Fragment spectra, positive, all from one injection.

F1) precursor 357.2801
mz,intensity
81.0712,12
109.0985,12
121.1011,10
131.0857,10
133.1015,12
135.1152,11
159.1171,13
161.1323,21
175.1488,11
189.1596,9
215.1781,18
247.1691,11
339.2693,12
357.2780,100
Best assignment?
Ion formula probably C24H37O2+. RT 4.4 min.

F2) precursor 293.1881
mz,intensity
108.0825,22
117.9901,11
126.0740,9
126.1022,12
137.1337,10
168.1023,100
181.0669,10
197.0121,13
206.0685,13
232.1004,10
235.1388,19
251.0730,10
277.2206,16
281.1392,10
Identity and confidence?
No formula scored well. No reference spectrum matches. RT 4.6 min.

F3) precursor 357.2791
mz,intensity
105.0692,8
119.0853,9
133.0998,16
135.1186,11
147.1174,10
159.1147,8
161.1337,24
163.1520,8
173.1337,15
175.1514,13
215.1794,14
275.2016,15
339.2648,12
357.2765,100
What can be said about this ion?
Fragments with one fitting formula: 147.1174 C11H15+, 119.0853 C9H11+. No formula scored well. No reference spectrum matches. RT 4.4 min.

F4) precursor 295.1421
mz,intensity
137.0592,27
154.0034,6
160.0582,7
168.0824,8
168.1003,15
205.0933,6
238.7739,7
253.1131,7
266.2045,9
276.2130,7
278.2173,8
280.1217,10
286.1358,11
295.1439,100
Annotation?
No formula scored well. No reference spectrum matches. RT 4.5 min.

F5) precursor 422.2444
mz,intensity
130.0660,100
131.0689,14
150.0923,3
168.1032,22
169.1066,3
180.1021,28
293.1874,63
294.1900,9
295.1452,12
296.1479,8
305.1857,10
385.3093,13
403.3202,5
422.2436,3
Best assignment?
Ion C25H32N3O3+, likely [M+H]+ of C25H31N3O3; structure open. (p = 0.88). RT 4.5 min.
Peak assignments: 422.2436 precursor; 305.1857 C17H25N2O3+; 295.1452 C18H19N2O2+; 293.1874 C16H25N2O3+; 180.1021 C10H14NO2+; 168.1032 C9H14NO2+; 130.0660 C9H8N+

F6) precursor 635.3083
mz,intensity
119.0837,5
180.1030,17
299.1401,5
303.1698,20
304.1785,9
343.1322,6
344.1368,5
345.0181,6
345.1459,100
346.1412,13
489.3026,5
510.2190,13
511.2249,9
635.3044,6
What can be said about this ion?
Ion C34H43N4O8+, likely [M+H]+ of C34H42N4O8; structure open. Likely class: Tetrapyrroles and derivatives. This scan alone may not settle the call. (p = 0.81). RT 4.5 min.
Peak assignments: 635.3044 precursor; 511.2249 C31H31N2O5+; 346.1412 C17H20N3O5+; 345.1459 C18H21N2O5+; 303.1698 C17H23N2O3+; 299.1401 C17H19N2O3+; 180.1030 C10H14NO2+

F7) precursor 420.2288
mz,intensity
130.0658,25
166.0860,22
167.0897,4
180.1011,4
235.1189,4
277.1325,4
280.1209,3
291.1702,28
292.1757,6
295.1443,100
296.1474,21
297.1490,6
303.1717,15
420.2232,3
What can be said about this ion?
Ion formula probably C25H30N3O3+. (p = 0.61). RT 4.5 min.
Peak assignments: 303.1717 C17H23N2O3+; 295.1443 C18H19N2O2+; 291.1702 C16H23N2O3+; 166.0860 C9H12NO2+; 130.0658 C9H8N+

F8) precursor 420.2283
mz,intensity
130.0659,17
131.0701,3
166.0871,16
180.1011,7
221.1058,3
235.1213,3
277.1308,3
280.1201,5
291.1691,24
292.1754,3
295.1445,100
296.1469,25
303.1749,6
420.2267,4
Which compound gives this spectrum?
Ion formula probably C25H30N3O3+. (p = 0.61). RT 4.5 min.
Peak assignments: 420.2267 precursor; 303.1749 C22H23O+; 295.1445 C18H19N2O2+; 166.0871 C9H12NO2+; 130.0659 C9H8N+

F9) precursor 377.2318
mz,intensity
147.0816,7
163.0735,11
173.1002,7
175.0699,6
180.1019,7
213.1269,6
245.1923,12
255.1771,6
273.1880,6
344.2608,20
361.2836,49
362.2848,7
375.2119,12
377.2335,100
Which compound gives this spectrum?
Ion formula probably C22H33O5+. RT 4.5 min.

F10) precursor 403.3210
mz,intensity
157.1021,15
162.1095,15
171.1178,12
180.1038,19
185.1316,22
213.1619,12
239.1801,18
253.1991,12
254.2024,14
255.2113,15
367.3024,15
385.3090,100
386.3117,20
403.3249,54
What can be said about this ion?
Fragments with one fitting formula: 171.1178 C13H15+, 157.1021 C12H13+. No formula scored well. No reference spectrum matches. RT 4.6 min.

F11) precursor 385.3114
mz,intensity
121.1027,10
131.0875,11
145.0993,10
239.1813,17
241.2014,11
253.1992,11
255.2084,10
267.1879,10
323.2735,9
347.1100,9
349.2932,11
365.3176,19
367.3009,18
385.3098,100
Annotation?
Ion formula probably C26H41O2+. This scan alone may not settle the call. RT 4.6 min.

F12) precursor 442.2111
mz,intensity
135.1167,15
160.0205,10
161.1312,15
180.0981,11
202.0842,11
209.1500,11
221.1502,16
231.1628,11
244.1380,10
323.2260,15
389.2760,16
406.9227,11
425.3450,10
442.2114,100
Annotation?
Ion formula probably C25H29N3NaO3+. This ion alone may not settle the call. RT 4.5 min.

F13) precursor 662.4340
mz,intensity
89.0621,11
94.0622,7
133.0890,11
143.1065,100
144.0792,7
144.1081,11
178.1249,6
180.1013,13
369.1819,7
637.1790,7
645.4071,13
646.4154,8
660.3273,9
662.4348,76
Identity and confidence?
The ion is C30H64NO14+. This scan alone may not settle the call. (p = 0.93). RT 4.4 min.
Peak assignments: 662.4348 precursor; 645.4071 C30H61O14+ (loss of NH3); 143.1065 C8H15O2+; 133.0890 C9H11N+•

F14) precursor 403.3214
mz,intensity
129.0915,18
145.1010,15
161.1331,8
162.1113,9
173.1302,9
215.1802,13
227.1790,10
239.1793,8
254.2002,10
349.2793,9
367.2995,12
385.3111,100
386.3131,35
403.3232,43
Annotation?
The ion is C26H43O3+. This scan alone may not settle the call. (p = 0.93). RT 4.5 min.
Peak assignments: 403.3232 precursor; 385.3111 C26H41O2+ (loss of H2O); 367.2995 C26H39O+ (loss of 2 H2O); 227.1790 C17H23+; 215.1802 C16H23+; 161.1331 C12H17+; 145.1010 C11H13+; 129.0915 C7H13O2+

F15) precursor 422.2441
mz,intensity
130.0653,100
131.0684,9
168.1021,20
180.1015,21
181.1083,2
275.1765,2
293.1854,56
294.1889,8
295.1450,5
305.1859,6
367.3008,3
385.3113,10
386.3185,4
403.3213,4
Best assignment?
Ion C25H32N3O3+, likely [M+H]+ of C25H31N3O3; structure open. (p = 0.88). RT 4.6 min.
Peak assignments: 305.1859 C17H25N2O3+; 295.1450 C18H19N2O2+; 293.1854 C16H25N2O3+; 180.1015 C10H14NO2+; 168.1021 C9H14NO2+; 130.0653 C9H8N+

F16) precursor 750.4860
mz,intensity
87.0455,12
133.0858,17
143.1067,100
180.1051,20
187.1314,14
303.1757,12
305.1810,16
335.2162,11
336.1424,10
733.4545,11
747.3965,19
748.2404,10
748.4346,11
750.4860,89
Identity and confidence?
Ion C34H72NO16+, likely [M+NH4]+ of C34H68O16; structure open. This scan alone may not settle the call. (p = 0.82). RT 4.5 min.
Peak assignments: 750.4860 precursor; 303.1757 C22H23O+; 143.1067 C8H15O2+; 133.0858 C6H13O3+
Chance of each structure for C34H68O16 [M+NH4]+: CCCCCC(=O)OCCOCCOCCOCCOCCOCCOCCOCCOCCOCCOCCOCCOCCOCCO (in silico): 0.16; something else: 0.84

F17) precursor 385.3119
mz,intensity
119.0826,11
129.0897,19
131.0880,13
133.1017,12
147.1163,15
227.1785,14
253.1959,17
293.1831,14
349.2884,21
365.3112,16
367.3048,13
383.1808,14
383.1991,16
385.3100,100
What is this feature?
Ion formula probably C26H41O2+. This scan alone may not settle the call. RT 4.6 min.

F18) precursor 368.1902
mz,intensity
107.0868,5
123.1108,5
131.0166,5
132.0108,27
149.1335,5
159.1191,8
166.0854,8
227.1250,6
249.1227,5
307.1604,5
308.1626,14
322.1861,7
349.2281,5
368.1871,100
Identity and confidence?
Losses from the precursor: CH2O2 to 322.1861. Fragments with one fitting formula: 149.1335 C11H17+. No formula scored well. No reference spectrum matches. RT 4.4 min.

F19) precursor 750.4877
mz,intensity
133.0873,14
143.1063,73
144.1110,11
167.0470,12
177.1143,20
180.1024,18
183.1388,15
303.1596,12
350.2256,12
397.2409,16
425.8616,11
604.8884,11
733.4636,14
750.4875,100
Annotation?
Ion formula probably C34H72NO16+. This scan alone may not settle the call. RT 4.5 min.

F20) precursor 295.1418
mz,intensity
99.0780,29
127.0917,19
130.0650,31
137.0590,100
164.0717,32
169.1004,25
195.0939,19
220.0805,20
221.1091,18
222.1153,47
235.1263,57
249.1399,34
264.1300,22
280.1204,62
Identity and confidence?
Fragments with one fitting formula: 130.0650 C9H8N+. No formula scored well. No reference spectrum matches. RT 4.5 min.

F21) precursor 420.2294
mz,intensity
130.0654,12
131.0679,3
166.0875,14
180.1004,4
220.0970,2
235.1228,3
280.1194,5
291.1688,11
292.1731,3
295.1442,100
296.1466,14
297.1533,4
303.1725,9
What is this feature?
Ion formula probably C25H30N3O3+. (p = 0.61). RT 4.5 min.
Peak assignments: 295.1442 C18H19N2O2+; 166.0875 C9H12NO2+; 130.0654 C9H8N+

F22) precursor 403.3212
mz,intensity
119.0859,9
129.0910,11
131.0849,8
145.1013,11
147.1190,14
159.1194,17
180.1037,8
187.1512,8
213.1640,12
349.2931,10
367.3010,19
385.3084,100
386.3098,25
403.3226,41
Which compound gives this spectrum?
The ion is C26H43O3+. This scan alone may not settle the call. RT 4.6 min.

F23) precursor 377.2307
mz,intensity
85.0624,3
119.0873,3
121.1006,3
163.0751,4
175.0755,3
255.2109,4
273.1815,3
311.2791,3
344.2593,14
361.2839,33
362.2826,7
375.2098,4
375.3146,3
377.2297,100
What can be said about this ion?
No formula scored well. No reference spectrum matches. RT 4.5 min.

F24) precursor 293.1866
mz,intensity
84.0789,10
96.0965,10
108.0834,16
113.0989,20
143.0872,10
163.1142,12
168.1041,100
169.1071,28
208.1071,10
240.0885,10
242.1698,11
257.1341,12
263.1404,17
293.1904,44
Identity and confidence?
Ion formula probably C16H25N2O3+. Some main peaks are unassigned, so the spectrum may be mixed. RT 4.6 min.

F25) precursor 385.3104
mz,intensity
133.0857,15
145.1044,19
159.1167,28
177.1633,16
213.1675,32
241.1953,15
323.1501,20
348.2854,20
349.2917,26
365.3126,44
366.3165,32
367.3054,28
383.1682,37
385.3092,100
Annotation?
Ion formula probably C26H41O2+. Some main peaks are unassigned, so the spectrum may be mixed. RT 4.6 min.

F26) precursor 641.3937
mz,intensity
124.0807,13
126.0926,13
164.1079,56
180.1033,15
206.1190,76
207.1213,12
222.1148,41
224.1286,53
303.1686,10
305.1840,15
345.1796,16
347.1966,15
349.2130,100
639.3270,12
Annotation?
Ion formula probably C35H53N4O7+. This scan alone may not settle the call. (p = 0.70). RT 4.5 min.
Peak assignments: 349.2130 C19H29N2O4+; 347.1966 C19H27N2O4+; 345.1796 C16H27NO7+•; 224.1286 C12H18NO3+; 222.1148 C15H14N2+•; 206.1190 C12H16NO2+; 180.1033 C10H14NO2+; 164.1079 C10H14NO+; 126.0926 C7H12NO+

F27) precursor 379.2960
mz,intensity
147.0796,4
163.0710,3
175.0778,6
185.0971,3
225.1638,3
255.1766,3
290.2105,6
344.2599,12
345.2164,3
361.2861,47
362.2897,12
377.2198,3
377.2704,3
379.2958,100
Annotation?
Ion formula probably C22H39N2O3+. (p = 0.88). RT 4.4 min.
Peak assignments: 379.2958 precursor; 361.2861 C22H37N2O2+ (loss of H2O); 344.2599 C22H34NO2+ (loss of H2O + NH3); 185.0971 C13H13O+

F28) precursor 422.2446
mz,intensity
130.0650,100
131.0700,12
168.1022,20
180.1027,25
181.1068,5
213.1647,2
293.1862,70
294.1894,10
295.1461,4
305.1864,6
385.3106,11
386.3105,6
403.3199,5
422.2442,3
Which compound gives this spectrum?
Ion C25H32N3O3+, likely [M+H]+ of C25H31N3O3; structure open. (p = 0.88). RT 4.6 min.
Peak assignments: 422.2442 precursor; 305.1864 C17H25N2O3+; 293.1862 C16H25N2O3+; 180.1027 C10H14NO2+; 168.1022 C9H14NO2+; 130.0650 C9H8N+

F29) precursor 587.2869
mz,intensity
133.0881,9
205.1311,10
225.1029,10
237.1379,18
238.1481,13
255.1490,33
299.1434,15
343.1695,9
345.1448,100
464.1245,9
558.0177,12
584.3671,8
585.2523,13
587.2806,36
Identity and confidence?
Ion formula probably C33H39N4O6+. (p = 0.59). RT 4.5 min.
Peak assignments: 345.1448 C18H21N2O5+; 343.1695 C24H23O2+; 299.1434 C22H19O+; 255.1490 C16H19N2O+; 225.1029 C14H13N2O+

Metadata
Organism or sample type: Homo sapiens
MS platform: maXis
Study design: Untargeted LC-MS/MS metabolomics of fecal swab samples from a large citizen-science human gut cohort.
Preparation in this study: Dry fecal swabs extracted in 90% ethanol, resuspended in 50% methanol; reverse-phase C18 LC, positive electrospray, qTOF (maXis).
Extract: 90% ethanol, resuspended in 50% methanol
Material: feces
Clinical group: unhealthy (not otherwise specified)
Dataset: AmericanGut3K dataset
MassIVE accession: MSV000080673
